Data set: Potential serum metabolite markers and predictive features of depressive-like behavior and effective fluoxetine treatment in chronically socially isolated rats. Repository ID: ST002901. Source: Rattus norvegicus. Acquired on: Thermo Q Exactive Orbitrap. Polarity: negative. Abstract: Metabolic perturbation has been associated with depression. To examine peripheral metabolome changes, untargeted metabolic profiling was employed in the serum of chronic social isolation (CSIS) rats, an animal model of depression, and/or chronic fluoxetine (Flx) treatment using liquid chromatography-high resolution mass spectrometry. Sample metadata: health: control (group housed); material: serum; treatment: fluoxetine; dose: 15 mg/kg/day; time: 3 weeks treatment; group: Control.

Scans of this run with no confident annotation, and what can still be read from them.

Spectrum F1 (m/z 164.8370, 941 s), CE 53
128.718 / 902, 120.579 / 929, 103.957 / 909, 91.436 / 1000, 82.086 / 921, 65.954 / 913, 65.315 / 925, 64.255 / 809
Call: Reads as inorganic or metal-containing ion. A better scan would help confirm this. Confidence 0.78. The spectrum may be mixed.

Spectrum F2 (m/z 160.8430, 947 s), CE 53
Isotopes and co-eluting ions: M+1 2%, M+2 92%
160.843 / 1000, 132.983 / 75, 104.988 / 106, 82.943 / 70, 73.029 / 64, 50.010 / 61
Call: Reads as inorganic or metal-containing ion. Confidence 0.65.

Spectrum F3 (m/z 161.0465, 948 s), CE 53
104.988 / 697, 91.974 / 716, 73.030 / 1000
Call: Tentative composition C7H5N4O-. This ion alone may not settle the call. The spectrum may be mixed.

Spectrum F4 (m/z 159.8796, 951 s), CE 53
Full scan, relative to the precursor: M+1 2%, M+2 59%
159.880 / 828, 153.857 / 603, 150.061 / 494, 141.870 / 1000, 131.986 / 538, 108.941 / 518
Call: Reads as inorganic or metal-containing ion. Confidence 0.65.

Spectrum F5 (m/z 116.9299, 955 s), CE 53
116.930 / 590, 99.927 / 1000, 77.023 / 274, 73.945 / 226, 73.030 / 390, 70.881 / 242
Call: Reads as inorganic or metal-containing ion. Confidence 0.65. The spectrum may be mixed.

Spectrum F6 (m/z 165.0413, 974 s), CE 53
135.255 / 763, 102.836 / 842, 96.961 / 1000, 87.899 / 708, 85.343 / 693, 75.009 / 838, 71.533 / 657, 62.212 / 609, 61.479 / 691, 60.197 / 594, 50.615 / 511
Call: Tentative composition C6H5N4O2-. Much of the strong signal is not assigned to this ion. The spectrum may be mixed.

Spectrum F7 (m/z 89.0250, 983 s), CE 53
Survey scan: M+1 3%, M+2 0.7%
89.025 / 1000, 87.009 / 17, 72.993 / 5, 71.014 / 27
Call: C3H5O3-; most likely C3H6O3 as [M-H]-. No structure assigned. Confidence 0.84.
Fragment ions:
  71.014 = C3H3O2-
  72.993 = C2HO3-
  89.025 = C3H5O3- (precursor)
Structure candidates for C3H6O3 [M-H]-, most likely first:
  0.17 Lactic acid, CC(O)C(=O)O
  0.08 1,1-dihydroxypropan-2-one, CC(=O)C(O)O
  0.06 Dihydroxyacetone, O=C(CO)CO
  0.05 prop-2-ene-1,1,2-triol, C=C(O)C(O)O
  0.04 3,3-dihydroxypropanal, O=CCC(O)O
  0.60 something else

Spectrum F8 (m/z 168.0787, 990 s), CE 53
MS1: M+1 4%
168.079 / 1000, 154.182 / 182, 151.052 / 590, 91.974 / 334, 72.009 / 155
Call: C7H10N3O2-; most likely C7H11N3O2 as [M-H]-. No structure assigned. Confidence 0.90.
Fragment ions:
  72.009 = C2H2NO2-
  151.052 = C7H7N2O2-
  168.079 = C7H10N3O2- (precursor)
Structure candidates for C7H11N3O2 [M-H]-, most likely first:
  0.24 3-methylhistidine, Cn1cncc1CC(N)C(=O)O
  0.23 1-Methyl-L-histidine, Cn1cnc(CC(N)C(=O)O)c1
  0.53 something else
